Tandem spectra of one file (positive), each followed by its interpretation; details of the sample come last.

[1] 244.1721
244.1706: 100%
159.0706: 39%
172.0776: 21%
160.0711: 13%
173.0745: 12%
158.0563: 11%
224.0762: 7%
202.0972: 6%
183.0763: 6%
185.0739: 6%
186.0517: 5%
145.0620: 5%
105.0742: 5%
Best ion formula, uncertain: C16H22NO+. A better scan would help confirm this. Observed at 240 s.

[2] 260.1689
260.1652: 100% "C16H22NO2+ precursor"
175.0624: 49%
186.0562: 12%
188.0705: 8% "C11H10NO2+ loss of C5H12"
258.1496: 8%
147.0690: 8%
146.0589: 7% "C9H8NO+"
176.0663: 6%
159.0677: 3%
187.0617: 3%
130.0665: 2%
174.0591: 2%
Ion C16H22NO2+, likely [M+H]+ of C16H21NO2; structure open. Observed at 258 s.
Possible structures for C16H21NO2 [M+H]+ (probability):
- 2-heptyl-3-hydroxy-4(1H)-Quinolone, CCCCCCCc1nc2ccccc2c(O)c1O 0.25
- not listed 0.75

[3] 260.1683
260.1650: 100% "C16H22NO2+ precursor"
175.0628: 39%
258.1476: 14%
186.0561: 11%
188.0711: 9% "C11H10NO2+ loss of C5H12"
147.0688: 9%
146.0617: 8% "C9H8NO+"
159.0666: 5%
176.0679: 4%
202.0818: 4%
148.0710: 3%
172.0715: 3%
187.0613: 2%
189.0807: 2%
200.0693: 2%
201.0782: 1%
129.0549: 1%
162.0581: 1%
214.0759: 1%
155.0702: 1%
Ion C16H22NO2+, likely [M+H]+ of C16H21NO2; structure open. Observed at 260 s.
Possible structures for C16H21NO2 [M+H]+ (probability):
- 2-heptyl-3-hydroxy-4(1H)-Quinolone, CCCCCCCc1nc2ccccc2c(O)c1O 0.24
- not listed 0.76

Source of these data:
Sample origin: Pseudomonas aeruginosa
Mass spectrometer: microTOF LC
Study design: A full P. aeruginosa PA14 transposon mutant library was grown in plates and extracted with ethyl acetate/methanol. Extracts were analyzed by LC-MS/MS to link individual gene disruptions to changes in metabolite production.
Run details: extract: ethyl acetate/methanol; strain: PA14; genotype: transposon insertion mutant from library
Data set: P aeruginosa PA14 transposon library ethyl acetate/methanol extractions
